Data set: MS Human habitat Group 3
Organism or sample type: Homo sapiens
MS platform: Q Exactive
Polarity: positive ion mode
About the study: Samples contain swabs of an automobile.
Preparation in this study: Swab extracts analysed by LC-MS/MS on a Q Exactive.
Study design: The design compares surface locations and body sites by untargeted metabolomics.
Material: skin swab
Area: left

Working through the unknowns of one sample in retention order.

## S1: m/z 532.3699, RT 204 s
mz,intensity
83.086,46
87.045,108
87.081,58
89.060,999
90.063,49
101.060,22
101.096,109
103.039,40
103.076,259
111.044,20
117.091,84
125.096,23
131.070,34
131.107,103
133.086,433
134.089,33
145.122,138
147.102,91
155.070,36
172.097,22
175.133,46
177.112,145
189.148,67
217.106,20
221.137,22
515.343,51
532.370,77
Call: Ion C24H54NO11+, likely [M+NH4]+ of C24H50O11; structure open. This scan alone may not settle the call. Confidence 0.74.
Chance of each structure for C24H50O11 [M+NH4]+: CCCOCCOCCOCCOCCOCCOCCOCCOCCOCCOCCOC: 0.25; COCCOCCOCCOCCOCCOCCOCCOCCOCCOCCOC(C)C: 0.20; something else: 0.55

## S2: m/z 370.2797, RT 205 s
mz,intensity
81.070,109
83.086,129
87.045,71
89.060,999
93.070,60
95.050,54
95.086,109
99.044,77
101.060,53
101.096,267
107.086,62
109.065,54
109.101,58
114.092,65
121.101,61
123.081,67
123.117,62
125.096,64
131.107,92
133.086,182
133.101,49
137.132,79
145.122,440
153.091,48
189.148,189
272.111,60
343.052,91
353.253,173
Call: Mass differences fit NH3 to 353.253. Ion C17H40NO7+, likely [M+NH4]+ of C17H36O7; structure open. Class: Organooxygen compounds. Confidence 0.80.

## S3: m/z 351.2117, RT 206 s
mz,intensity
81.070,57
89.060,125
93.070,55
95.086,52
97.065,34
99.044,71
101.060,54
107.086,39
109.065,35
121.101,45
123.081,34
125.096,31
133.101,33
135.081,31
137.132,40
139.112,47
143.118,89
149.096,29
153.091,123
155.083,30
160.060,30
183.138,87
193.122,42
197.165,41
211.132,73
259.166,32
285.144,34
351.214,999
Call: By mass alone: 143.118 C7H15N2O+, 139.112 C9H15O+, 101.060 C5H9O2+, 99.044 C5H7O2+, 95.086 C7H11+, 93.070 C7H9+, 89.060 C4H9O2+, 81.070 C6H9+. Often a marker: 89.060 (polyethylene glycol unit); isomers are possible. Ranked ion formulas (unconfirmed): C15H31N2O7+, score 0.09.

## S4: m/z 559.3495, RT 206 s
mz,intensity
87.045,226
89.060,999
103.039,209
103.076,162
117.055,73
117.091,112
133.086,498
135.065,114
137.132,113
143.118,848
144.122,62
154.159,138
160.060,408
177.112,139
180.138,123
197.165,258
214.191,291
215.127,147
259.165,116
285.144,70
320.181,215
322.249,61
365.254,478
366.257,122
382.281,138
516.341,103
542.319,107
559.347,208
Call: By mass alone: 154.159 C10H20N+, 143.118 C7H15N2O+, 137.132 C10H17+, 135.065 C5H11O4+, 103.076 C5H11O2+, 103.039 C4H7O3+, 89.060 C4H9O2+, 87.045 C4H7O2+. Often a marker: 89.060 (polyethylene glycol unit); isomers are possible. Ranked ion formulas (unconfirmed): C30H47N4O6+, score 0.11.

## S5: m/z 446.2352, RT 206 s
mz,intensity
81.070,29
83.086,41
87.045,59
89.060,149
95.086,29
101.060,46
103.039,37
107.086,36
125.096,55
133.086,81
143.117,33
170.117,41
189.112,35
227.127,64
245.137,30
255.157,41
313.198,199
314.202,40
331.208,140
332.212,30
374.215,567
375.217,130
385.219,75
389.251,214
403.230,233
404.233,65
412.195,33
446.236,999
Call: Mass differences fit HNCO to 403.230. By mass alone: 125.096 C8H13O+, 107.086 C8H11+, 103.039 C4H7O3+, 101.060 C5H9O2+, 95.086 C7H11+, 89.060 C4H9O2+, 87.045 C4H7O2+, 83.086 C6H11+. Often a marker: 89.060 (polyethylene glycol unit); isomers are possible.

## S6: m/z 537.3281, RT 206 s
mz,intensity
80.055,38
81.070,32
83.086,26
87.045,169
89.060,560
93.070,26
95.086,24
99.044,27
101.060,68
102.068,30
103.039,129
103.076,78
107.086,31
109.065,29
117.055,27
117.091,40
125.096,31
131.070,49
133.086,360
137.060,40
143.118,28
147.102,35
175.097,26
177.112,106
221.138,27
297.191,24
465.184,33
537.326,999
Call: By mass alone: 147.102 C7H15O3+, 131.070 C6H11O3+, 117.091 C6H13O2+, 103.076 C5H11O2+, 103.039 C4H7O3+, 101.060 C5H9O2+, 89.060 C4H9O2+, 87.045 C4H7O2+. Often a marker: 89.060 (polyethylene glycol unit); isomers are possible. Ranked ion formulas (unconfirmed): C26H49O11+, score 0.39; C27H45N4O7+, score 0.11.

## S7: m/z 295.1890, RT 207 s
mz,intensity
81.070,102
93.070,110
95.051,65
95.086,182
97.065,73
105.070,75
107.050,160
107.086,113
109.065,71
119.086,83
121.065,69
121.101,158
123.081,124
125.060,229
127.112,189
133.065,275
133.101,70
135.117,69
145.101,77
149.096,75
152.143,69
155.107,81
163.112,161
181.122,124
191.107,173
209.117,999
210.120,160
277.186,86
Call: Ion C17H27O4+, likely [M+H]+ of C17H26O4; structure open. Confidence 0.89.

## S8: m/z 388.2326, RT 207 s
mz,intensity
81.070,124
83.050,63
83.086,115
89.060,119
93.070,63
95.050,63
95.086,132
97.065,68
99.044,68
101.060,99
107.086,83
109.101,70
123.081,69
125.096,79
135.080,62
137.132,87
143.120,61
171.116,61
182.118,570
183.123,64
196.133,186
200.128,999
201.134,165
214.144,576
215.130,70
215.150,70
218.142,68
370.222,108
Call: Mass differences fit H2O to 370.222. Best ion formula, uncertain: C19H34NO7+. This spectrum alone may not be enough to confirm it. Confidence 0.53.

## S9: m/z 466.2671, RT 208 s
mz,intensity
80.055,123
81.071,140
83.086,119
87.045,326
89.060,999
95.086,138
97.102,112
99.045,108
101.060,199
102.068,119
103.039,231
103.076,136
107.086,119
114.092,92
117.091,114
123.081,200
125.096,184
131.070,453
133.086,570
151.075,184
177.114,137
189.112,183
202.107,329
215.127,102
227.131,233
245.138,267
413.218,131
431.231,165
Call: Mass differences fit H2O + NH3 to 431.231. By mass alone: 131.070 C6H11O3+, 125.096 C8H13O+, 123.081 C8H11O+, 103.039 C4H7O3+, 101.060 C5H9O2+, 89.060 C4H9O2+, 87.045 C4H7O2+, 81.071 C6H9+. Often a marker: 89.060 (polyethylene glycol unit); isomers are possible.

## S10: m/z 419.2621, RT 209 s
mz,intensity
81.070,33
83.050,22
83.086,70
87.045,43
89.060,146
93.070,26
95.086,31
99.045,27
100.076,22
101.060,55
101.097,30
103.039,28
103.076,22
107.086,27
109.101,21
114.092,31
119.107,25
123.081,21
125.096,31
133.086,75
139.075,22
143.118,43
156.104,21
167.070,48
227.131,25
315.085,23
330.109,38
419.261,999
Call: Ion C19H40NaO8+, likely [M+Na]+ of C19H40O8; structure open. Class: Organooxygen compounds. Another ion of the same compound would help confirm this. Confidence 0.89.

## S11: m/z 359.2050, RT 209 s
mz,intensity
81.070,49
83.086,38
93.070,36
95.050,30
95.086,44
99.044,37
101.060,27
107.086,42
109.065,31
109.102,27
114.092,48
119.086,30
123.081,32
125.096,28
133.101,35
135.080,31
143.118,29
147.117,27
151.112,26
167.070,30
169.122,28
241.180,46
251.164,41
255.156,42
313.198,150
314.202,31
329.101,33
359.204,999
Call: By mass alone: 123.081 C8H11O+, 114.092 C6H12NO+, 107.086 C8H11+, 99.044 C5H7O2+, 95.086 C7H11+, 93.070 C7H9+, 83.086 C6H11+, 81.070 C6H9+.

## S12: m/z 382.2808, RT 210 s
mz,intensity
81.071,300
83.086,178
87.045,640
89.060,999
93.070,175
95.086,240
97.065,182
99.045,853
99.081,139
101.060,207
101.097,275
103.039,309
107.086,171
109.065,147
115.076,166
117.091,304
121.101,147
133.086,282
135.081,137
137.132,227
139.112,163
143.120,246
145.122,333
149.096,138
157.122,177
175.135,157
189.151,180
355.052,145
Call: Best ion formula, uncertain: C18H40NO7+. This scan alone may not settle the call. Confidence 0.73.

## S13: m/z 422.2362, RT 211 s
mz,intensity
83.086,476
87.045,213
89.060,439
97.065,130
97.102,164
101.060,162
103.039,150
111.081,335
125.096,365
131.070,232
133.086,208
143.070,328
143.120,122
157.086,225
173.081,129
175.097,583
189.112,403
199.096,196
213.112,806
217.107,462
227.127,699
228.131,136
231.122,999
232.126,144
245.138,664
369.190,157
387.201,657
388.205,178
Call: Mass differences fit H2O + NH3 to 387.201. Fragments: 231.122 C11H19O5+, 227.127 C12H19O4+, 213.112 C11H17O4+. Best ion formula, uncertain: C19H36NO9+.

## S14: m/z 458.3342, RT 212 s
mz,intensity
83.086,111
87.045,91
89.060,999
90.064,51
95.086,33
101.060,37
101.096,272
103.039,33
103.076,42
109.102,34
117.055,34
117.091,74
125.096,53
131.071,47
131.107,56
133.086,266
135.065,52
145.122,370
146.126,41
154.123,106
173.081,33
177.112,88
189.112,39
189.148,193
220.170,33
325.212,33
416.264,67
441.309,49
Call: Best ion formula, uncertain: C21H48NO9+. Confidence 0.68.

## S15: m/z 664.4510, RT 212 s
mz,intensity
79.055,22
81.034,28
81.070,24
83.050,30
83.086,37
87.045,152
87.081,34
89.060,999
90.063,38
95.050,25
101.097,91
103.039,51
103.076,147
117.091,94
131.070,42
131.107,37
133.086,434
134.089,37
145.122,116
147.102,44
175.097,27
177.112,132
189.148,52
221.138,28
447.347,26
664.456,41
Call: Best ion formula, uncertain: C30H66NO14+. This scan alone may not settle the call. Confidence 0.72.

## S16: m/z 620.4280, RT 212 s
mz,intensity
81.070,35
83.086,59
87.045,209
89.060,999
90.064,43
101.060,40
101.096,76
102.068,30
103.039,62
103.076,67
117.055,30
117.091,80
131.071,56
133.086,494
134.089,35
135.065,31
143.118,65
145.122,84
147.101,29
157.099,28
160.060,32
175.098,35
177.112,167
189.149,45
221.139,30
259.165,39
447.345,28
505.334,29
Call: By mass alone: 145.122 C8H17O2+, 117.091 C6H13O2+, 103.076 C5H11O2+, 103.039 C4H7O3+, 101.096 C6H13O+, 89.060 C4H9O2+, 87.045 C4H7O2+, 83.086 C6H11+. Often a marker: 89.060 (polyethylene glycol unit); isomers are possible.

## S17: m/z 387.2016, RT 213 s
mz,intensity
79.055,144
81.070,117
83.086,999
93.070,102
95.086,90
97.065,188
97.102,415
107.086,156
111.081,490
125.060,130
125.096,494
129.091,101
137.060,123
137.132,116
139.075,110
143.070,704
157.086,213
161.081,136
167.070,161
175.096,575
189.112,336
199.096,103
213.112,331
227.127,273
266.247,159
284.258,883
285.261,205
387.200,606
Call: Best ion formula, uncertain: C19H31O8+. This scan alone may not settle the call. Confidence 0.79.

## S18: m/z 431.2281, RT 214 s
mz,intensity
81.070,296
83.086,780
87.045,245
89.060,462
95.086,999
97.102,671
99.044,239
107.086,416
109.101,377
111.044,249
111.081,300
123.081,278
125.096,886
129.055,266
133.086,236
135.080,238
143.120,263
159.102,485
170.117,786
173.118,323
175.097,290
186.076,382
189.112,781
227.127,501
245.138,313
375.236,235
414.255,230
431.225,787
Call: By mass alone: 159.102 C8H15O3+, 125.096 C8H13O+, 109.101 C8H13+, 107.086 C8H11+, 97.102 C7H13+, 95.086 C7H11+, 89.060 C4H9O2+, 83.086 C6H11+. Often a marker: 89.060 (polyethylene glycol unit); isomers are possible.

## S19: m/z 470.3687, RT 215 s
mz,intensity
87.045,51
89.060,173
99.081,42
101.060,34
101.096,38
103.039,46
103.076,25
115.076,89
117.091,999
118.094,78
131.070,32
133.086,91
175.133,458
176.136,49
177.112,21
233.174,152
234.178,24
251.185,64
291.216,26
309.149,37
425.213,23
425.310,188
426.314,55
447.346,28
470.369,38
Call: Mass differences fit C2H7N to 425.310. Peaks explained: 425.310 C21H45O8+, 233.174 C12H25O4+, 175.133 C9H19O3+, 117.091 C6H13O2+, 115.076 C6H11O2+, 89.060 C4H9O2+. Ion C23H52NO8+, likely [M+NH4]+ of C23H48O8; structure open. Confidence 0.78.
Chance of each structure for C23H48O8 [M+NH4]+: CCOCC(C)OCC(C)OCC(C)OCC(C)OCC(C)OCC(C)OCC(C)O: 0.37; CCOC(C)COC(C)COC(C)COC(C)COC(C)COC(C)COC(C)CO: 0.09; something else: 0.54
